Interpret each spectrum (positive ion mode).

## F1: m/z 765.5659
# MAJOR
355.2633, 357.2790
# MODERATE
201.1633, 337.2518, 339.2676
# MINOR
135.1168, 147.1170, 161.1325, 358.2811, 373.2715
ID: [M+H]+ of C48H76O7; a weak lead is CC(CCC(=O)OC1CCC2(C)C(C1)CC(O)C1C2CCC2(C)C(C(C)CCC(=O)O)CCC12)C1CCC2C3C(=O)CC4CC(O)CCC4(C)C3CCC12C or something close to it. A better scan would help confirm this. Confidence 0.51. Retention time: 5.3 min.
Candidates, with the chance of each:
CC(CCC(=O)OC1CCC2(C)C(C1)CC(O)C1C2CCC2(C)C(C(C)CCC(=O)O)CCC12)C1CCC2C3C(=O)CC4CC(O)CCC4(C)C3CCC12C as [M+H]+, p=0.22
CC(CCC(=O)O)C1CCC2C3C(O)CC4CC(OC(=O)CCC(C)C5CCC6C7C(O)CC8CC(O)CCC8(C)C7CC(O)C56C)CCC4(C)C3CCC12C as [M+H-H2O]+, p=0.07
CC(CCC(=O)OC1CCC2(C)C(CCC3C2CC(O)C2(C)C(C(C)CCC(=O)O)CCC32)C1)C1CCC2C3CCC4CC(O)CCC4(C)C3CC(=O)C12C as [M+H]+, p=0.04
other, p=0.67
Peak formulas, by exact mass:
m/z 357.2790 C24H37O2+
m/z 355.2633 C24H35O2+
m/z 339.2676 C24H35O+
m/z 337.2518 C24H33O+
m/z 201.1633 C15H21+
m/z 161.1325 C12H17+
m/z 147.1170 C11H15+
m/z 135.1168 C10H15+

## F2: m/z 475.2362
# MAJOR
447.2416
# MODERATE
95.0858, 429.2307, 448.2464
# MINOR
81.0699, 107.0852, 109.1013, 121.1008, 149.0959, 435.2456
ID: Best ion formula, uncertain: C20H35N4O9+. The call may need more than this one scan. Retention time: 5.3 min.

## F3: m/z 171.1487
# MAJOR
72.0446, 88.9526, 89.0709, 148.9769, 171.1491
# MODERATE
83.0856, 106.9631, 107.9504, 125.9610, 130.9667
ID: The ion is C9H19N2O+. Retention time: 5.3 min.

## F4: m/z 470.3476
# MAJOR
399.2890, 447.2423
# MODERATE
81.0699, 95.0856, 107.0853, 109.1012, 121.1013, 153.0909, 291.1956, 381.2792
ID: Ion C26H48NO6+, likely [M+NH4]+ of C26H44O6; structure open. Confidence 0.97. Retention time: 5.3 min.
Peak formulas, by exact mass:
m/z 399.2890 C26H39O3+
m/z 381.2792 C26H37O2+
m/z 153.0909 C9H13O2+
m/z 121.1013 C9H13+
m/z 109.1012 C8H13+
m/z 107.0853 C8H11+
m/z 95.0856 C7H11+
m/z 81.0699 C6H9+

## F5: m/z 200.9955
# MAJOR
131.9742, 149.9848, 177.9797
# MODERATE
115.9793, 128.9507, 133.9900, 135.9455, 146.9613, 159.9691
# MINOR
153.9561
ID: Reads as inorganic or metal-containing ion. Confidence 0.80. Retention time: 5.3 min.

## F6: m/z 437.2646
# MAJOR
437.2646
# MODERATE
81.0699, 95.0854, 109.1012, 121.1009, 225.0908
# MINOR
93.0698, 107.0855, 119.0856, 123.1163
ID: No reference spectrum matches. Tentative formulas, best first: C23H37N2O6+, score 0.26. Low-mass fragments fit 123.1163 C9H15+, 121.1009 C9H13+, 119.0856 C9H11+, 109.1012 C8H13+, 107.0855 C8H11+, 95.0854 C7H11+, 93.0698 C7H9+, 81.0699 C6H9+. Retention time: 5.4 min.

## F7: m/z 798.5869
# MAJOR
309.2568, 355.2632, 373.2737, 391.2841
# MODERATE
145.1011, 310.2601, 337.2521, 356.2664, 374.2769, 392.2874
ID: [2M+NH4]+ of C24H38O4; best candidate, uncertain: 12-Ketolithocholic acid, CC(CCC(=O)O)C1CCC2C3CCC4CC(O)CCC4(C)C3CC(=O)C12C. Class: Steroids and steroid derivatives. Another ion of the same compound would help confirm this. Confidence 0.55. Retention time: 5.4 min.
Peak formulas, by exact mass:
m/z 391.2841 C24H39O4+
m/z 373.2737 C24H37O3+
m/z 355.2632 C24H35O2+
m/z 337.2521 C24H33O+
m/z 309.2568 C23H33+
m/z 145.1011 C11H13+

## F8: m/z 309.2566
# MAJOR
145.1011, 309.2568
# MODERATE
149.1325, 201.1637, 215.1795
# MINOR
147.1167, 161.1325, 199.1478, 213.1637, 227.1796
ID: Best ion formula, uncertain: C23H33+. Another ion of the same compound would help confirm this. Confidence 0.84. Retention time: 5.4 min.
Peak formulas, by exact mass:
m/z 309.2568 C23H33+ precursor
m/z 227.1796 C17H23+
m/z 215.1795 C16H23+
m/z 213.1637 C16H21+
m/z 201.1637 C15H21+
m/z 199.1478 C15H19+
m/z 161.1325 C12H17+
m/z 149.1325 C11H17+
m/z 147.1167 C11H15+
m/z 145.1011 C11H13+

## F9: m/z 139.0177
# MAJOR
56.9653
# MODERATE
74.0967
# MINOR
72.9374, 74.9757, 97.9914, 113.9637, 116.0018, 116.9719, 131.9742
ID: Reads as inorganic or metal-containing ion. Confidence 0.80. Retention time: 5.4 min.

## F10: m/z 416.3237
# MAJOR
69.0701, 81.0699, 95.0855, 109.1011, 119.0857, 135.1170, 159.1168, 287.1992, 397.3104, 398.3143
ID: Best ion formula, uncertain: C27H43O3+. The selected precursor is its M+1 isotope peak. Confidence 0.90. Retention time: 5.4 min.

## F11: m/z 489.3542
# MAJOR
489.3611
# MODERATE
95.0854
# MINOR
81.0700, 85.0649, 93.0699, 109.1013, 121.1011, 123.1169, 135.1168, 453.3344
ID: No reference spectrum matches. Tentative formulas, best first: C30H49O5+, score 0.21; C25H49N2O7+, score 0.11. Mass differences fit 2 H2O to 453.3344. Low-mass fragments fit 135.1168 C10H15+, 123.1169 C9H15+, 121.1011 C9H13+, 109.1013 C8H13+, 95.0854 C7H11+, 93.0699 C7H9+, 85.0649 C5H9O+, 81.0700 C6H9+. Retention time: 5.4 min.

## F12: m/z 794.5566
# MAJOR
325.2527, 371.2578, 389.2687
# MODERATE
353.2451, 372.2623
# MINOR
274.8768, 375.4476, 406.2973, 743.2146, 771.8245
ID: Ion C48H76NO8+, likely [2M+NH4]+ of C24H36O4; structure open. Another ion of the same compound would help confirm this. Confidence 0.80. Retention time: 5.5 min.
Peak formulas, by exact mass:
m/z 389.2687 C24H37O4+
m/z 371.2578 C24H35O3+
m/z 325.2527 C23H33O+

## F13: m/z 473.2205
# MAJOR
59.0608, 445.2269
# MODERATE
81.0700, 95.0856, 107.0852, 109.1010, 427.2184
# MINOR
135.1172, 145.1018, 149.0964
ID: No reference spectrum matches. Tentative formulas, best first: C32H29N2O2+, score 0.15. Mass differences fit CO to 445.2269. Low-mass fragments fit 149.0964 C10H13O+, 145.1018 C11H13+, 135.1172 C10H15+, 109.1010 C8H13+, 107.0852 C8H11+, 95.0856 C7H11+, 81.0700 C6H9+, 59.0608 C2H7N2+. Retention time: 5.5 min.

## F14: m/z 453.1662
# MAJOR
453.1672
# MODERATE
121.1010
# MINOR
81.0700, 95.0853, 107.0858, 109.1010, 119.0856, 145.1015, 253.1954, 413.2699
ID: Best ion formula, uncertain: C24H30KO6+. A better scan would help confirm this. Confidence 0.70. Retention time: 5.5 min.
Peak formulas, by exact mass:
m/z 453.1672 C24H30KO6+ precursor
m/z 253.1954 C19H25+
m/z 145.1015 C11H13+
m/z 121.1010 C9H13+
m/z 119.0856 C9H11+
m/z 109.1010 C8H13+
m/z 107.0858 C8H11+
m/z 95.0853 C7H11+
m/z 81.0700 C6H9+

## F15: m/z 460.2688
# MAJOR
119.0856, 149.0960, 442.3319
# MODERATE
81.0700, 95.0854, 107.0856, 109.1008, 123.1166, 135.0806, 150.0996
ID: Best ion formula, uncertain: C26H38NO6+. Confidence 0.72. Retention time: 5.5 min.
Peak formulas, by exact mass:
m/z 149.0960 C10H13O+
m/z 135.0806 C9H11O+
m/z 123.1166 C9H15+
m/z 119.0856 C9H11+
m/z 109.1008 C8H13+
m/z 107.0856 C8H11+
m/z 95.0854 C7H11+
m/z 81.0700 C6H9+

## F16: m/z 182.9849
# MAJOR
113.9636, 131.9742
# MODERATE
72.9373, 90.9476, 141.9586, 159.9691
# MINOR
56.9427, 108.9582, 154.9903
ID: Reads as inorganic or metal-containing ion. Confidence 0.80. Retention time: 5.5 min.

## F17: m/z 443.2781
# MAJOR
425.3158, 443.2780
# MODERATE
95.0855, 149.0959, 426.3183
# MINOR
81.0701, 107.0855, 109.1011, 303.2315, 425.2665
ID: The ion is C27H39O5+. Some main peaks are unassigned, so the spectrum may be mixed. Retention time: 5.5 min.

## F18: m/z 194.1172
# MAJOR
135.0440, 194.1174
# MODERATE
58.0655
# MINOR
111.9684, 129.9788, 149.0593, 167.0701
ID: [M]+ of C11H16NO2; best candidate, uncertain: (4-carboxyphenyl)methyl-trimethylazanium, C[N+](C)(C)Cc1ccc(C(=O)O)cc1. Confidence 0.58. Retention time: 5.5 min.
Candidates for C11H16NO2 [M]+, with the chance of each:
(4-carboxyphenyl)methyl-trimethylazanium, C[N+](C)(C)Cc1ccc(C(=O)O)cc1, p=0.58
(3-carboxyphenyl)methyl-trimethylazanium, C[N+](C)(C)Cc1cccc(C(=O)O)c1, p=0.06
other, p=0.36
Peak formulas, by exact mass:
m/z 194.1174 C11H16NO2+ precursor
m/z 135.0440 C8H7O2+
m/z 58.0655 C3H8N+

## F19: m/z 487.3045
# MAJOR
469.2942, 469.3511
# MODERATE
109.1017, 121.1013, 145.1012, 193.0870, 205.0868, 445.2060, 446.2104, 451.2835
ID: The ion is C29H43O6+. Retention time: 5.5 min.

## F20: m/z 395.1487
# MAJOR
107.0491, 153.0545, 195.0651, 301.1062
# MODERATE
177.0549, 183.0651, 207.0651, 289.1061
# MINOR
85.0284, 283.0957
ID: [M+H]+ of C23H22O6; best candidate, uncertain: COc1cc(O)c(Cc2ccccc2O)c(O)c1C(=O)CCc1ccc(O)cc1. Confidence 0.59. Retention time: 5.6 min.
Candidates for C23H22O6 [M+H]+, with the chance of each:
COc1cc(O)c(Cc2ccccc2O)c(O)c1C(=O)CCc1ccc(O)cc1, p=0.59
other, p=0.41
Peak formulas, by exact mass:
m/z 301.1062 C17H17O5+
m/z 289.1061 C16H17O5+
m/z 283.0957 C17H15O4+
m/z 207.0651 C11H11O4+
m/z 195.0651 C10H11O4+
m/z 183.0651 C9H11O4+
m/z 177.0549 C10H9O3+
m/z 153.0545 C8H9O3+
m/z 107.0491 C7H7O+
m/z 85.0284 C4H5O2+

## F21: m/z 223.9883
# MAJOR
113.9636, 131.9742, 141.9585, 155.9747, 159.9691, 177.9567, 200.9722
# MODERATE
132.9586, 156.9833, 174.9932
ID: Reads as inorganic or metal-containing ion. Confidence 0.80. Retention time: 5.6 min.

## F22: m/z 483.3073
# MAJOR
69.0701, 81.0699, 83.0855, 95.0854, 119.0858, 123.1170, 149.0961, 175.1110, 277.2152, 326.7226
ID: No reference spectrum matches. No confident formula. Low-mass fragments fit 149.0961 C10H13O+, 123.1170 C9H15+, 119.0858 C9H11+, 95.0854 C7H11+, 83.0855 C6H11+, 81.0699 C6H9+, 69.0701 C5H9+. Retention time: 5.6 min.

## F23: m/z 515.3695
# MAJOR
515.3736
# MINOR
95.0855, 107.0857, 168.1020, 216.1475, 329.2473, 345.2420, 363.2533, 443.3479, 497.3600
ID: Best ion formula, uncertain: C30H52NaO5+. A better scan would help confirm this. Confidence 0.73. Retention time: 5.6 min.
Peak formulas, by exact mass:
m/z 515.3736 C30H52NaO5+ precursor
m/z 497.3600 C30H50NaO4+
m/z 443.3479 C27H48NaO3+
m/z 363.2533 C22H35O4+
m/z 345.2420 C22H33O3+
m/z 329.2473 C22H33O2+
m/z 107.0857 C8H11+
m/z 95.0855 C7H11+

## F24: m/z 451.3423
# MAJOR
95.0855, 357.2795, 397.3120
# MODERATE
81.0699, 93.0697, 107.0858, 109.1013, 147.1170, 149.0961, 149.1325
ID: Best ion formula, uncertain: C27H47O5+. Class: Steroids and steroid derivatives. Confidence 0.70. Retention time: 5.7 min.
Candidates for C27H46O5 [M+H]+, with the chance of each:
CC(CCC(=O)OCCCO)C1CCC2C3CCC4CC(O)CCC4(C)C3CC(O)C12C, p=0.11
other, p=0.89
Peak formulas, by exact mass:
m/z 397.3120 C27H41O2+
m/z 357.2795 C24H37O2+
m/z 149.1325 C11H17+
m/z 149.0961 C10H13O+
m/z 147.1170 C11H15+
m/z 109.1013 C8H13+
m/z 107.0858 C8H11+
m/z 95.0855 C7H11+
m/z 93.0697 C7H9+
m/z 81.0699 C6H9+

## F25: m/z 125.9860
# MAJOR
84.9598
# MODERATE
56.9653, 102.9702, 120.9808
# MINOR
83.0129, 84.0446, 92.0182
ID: Probably not a sample metabolite as such: calcium adduct ion, CaC3H4NO2+. Confidence 0.65. Retention time: 5.7 min.

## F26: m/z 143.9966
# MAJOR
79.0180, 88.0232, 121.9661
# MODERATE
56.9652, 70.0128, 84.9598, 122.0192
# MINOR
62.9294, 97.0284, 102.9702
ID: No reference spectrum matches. No confident formula. Low-mass fragments fit 97.0284 C5H5O2+, 79.0180 C5H3O+. Retention time: 5.7 min.

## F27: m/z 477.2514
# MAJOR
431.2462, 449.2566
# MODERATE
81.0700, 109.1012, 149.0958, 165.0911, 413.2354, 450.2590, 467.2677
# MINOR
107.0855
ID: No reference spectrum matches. Tentative formulas, best first: C25H38N2O5P+, score 0.48; C32H33N2O2+, score 0.14. Mass differences fit CO to 449.2566, CH2O2 to 431.2462, CH2O2 + H2O to 413.2354. Low-mass fragments fit 109.1012 C8H13+, 107.0855 C8H11+, 81.0700 C6H9+. Retention time: 5.7 min.

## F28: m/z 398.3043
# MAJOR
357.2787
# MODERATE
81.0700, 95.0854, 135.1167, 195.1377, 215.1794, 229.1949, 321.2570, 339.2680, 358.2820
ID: Best ion formula, uncertain: C26H40NO2+. Confidence 0.65. Retention time: 5.7 min.
Candidates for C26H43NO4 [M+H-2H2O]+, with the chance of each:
CC(=O)NC1CC2CC(O)CCC2(C)C2CCC3(C)C(C(C)CCC(=O)O)CCC3C12, p=0.10
CC(=O)NC1CCC2(C)C(C1)CC(O)C1C2CCC2(C)C(C(C)CCC(=O)O)CCC12 (in silico), p=0.07
other, p=0.83
Peak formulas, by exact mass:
m/z 357.2787 C24H37O2+
m/z 339.2680 C24H35O+
m/z 321.2570 C24H33+
m/z 229.1949 C17H25+
m/z 215.1794 C16H23+
m/z 195.1377 C12H19O2+
m/z 135.1167 C10H15+
m/z 95.0854 C7H11+
m/z 81.0700 C6H9+

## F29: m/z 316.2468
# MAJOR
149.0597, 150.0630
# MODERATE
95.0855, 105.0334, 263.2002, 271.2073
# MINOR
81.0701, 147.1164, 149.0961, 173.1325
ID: Best ion formula, uncertain: C17H34NO4+. A better scan would help confirm this. Confidence 0.77. Retention time: 5.7 min.
Peak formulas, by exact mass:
m/z 263.2002 C17H27O2+
m/z 173.1325 C13H17+
m/z 149.0961 C10H13O+
m/z 149.0597 C9H9O2+
m/z 147.1164 C11H15+
m/z 105.0334 C7H5O+
m/z 95.0855 C7H11+
m/z 81.0701 C6H9+

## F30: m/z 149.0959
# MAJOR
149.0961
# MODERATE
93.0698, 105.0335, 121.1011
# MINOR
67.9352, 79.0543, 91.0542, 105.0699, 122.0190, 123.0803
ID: Ion C10H13O+, likely [M+H]+ of C10H12O; structure open. Confidence 0.71. Retention time: 5.7 min.
Candidates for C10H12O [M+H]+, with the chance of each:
Mesitaldehyde, Cc1cc(C)c(C=O)c(C)c1, p=0.08
Cuminaldehyde, CC(C)c1ccc(C=O)cc1, p=0.03
2,4,5-trimethylbenzaldehyde, Cc1cc(C)c(C=O)cc1C, p=0.03
other, p=0.86
Peak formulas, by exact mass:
m/z 149.0961 C10H13O+ precursor
m/z 123.0803 C8H11O+
m/z 121.1011 C9H13+
m/z 105.0699 C8H9+
m/z 105.0335 C7H5O+
m/z 93.0698 C7H9+
m/z 91.0542 C7H7+
m/z 79.0543 C6H7+

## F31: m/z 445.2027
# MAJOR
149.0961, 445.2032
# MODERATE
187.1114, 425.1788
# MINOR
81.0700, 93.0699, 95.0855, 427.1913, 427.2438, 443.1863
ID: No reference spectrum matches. Tentative formulas, best first: C26H26FN4O2+, score 0.25. Mass differences fit H2O to 427.1913. Low-mass fragments fit 149.0961 C10H13O+, 95.0855 C7H11+, 93.0699 C7H9+, 81.0700 C6H9+. Retention time: 5.8 min.

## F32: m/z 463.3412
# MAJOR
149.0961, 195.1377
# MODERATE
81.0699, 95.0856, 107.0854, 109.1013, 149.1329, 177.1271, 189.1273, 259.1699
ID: Best ion formula, uncertain: C28H47O5+. Confidence 0.84. Retention time: 5.8 min.
Peak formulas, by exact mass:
m/z 259.1699 C17H23O2+
m/z 195.1377 C12H19O2+
m/z 189.1273 C13H17O+
m/z 177.1271 C12H17O+
m/z 149.1329 C11H17+
m/z 149.0961 C10H13O+
m/z 109.1013 C8H13+
m/z 107.0854 C8H11+
m/z 95.0856 C7H11+
m/z 81.0699 C6H9+

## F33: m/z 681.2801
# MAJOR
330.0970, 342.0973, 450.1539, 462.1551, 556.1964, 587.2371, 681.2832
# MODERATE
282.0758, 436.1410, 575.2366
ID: Best ion formula, uncertain: C39H41N2O9+. Confidence 0.66. Retention time: 5.8 min.
Peak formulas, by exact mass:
m/z 681.2832 C39H41N2O9+ precursor
m/z 587.2371 C33H35N2O8+
m/z 575.2366 C32H35N2O8+
m/z 556.1964 C32H30NO8+
m/z 462.1551 C26H24NO7+
m/z 450.1539 C25H24NO7+
m/z 342.0973 C18H16NO6+
m/z 330.0970 C17H16NO6+
m/z 282.0758 C16H12NO4+

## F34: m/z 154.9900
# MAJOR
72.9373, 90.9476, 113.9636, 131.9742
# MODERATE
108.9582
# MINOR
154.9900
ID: Reads as inorganic or metal-containing ion. Confidence 0.80. Retention time: 5.8 min.

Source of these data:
Sample origin: Rattus norvegicus
Mass spectrometer: maXis
Preparation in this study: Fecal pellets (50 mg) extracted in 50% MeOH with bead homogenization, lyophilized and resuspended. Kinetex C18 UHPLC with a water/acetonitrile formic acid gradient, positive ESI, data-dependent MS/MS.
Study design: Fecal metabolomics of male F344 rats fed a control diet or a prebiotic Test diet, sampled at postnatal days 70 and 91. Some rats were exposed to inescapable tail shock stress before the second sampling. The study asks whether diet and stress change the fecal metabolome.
Material: feces
Method: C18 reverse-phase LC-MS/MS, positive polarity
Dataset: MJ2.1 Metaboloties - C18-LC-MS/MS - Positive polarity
